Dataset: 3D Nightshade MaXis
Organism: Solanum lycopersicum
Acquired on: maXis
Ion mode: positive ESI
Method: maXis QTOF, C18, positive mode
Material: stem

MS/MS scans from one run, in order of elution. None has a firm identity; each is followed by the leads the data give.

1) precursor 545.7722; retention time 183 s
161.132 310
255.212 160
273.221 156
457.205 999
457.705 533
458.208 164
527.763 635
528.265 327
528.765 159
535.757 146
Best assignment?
Losses from the precursor: H2O to 527.763. Small ions: 161.132 C12H17+.

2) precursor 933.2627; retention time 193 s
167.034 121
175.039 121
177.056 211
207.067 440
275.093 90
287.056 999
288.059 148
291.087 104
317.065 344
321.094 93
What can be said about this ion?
[M]+ of C43H49O23; a weak lead is Petunidin-3-coumaroyl rutinoside-5-glucoside, COc1cc(-c2[o+]c3cc(O)cc(OC4OC(CO)C(O)C(O)C4O)c3cc2OC2OC(COC3OC(C)C(OC(=O)C=Cc4ccc(O)cc4)C(O)C3O)C(O)C(O)C2O)cc(O)c1O or something close to it. Likely class: Flavonoids.
Fragment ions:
321.094: C16H17O7+
317.065: C16H13O7+
291.087: C15H15O6+
287.056: C15H11O6+
275.093: C15H15O5+
177.056: C10H9O3+
175.039: C10H7O3+
167.034: C8H7O4+

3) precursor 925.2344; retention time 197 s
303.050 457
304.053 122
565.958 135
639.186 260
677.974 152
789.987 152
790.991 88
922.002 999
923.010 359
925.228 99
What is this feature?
Composition C42H46NaO22+; not identified further. Another ion of the same compound would help confirm this. Much of the strong signal is not assigned to this ion.

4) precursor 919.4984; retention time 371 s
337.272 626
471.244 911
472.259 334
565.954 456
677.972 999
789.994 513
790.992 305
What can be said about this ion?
Ion formula probably C44H82NaO14P2+. This scan alone may not settle the call. Much of the strong signal is not assigned to this ion.
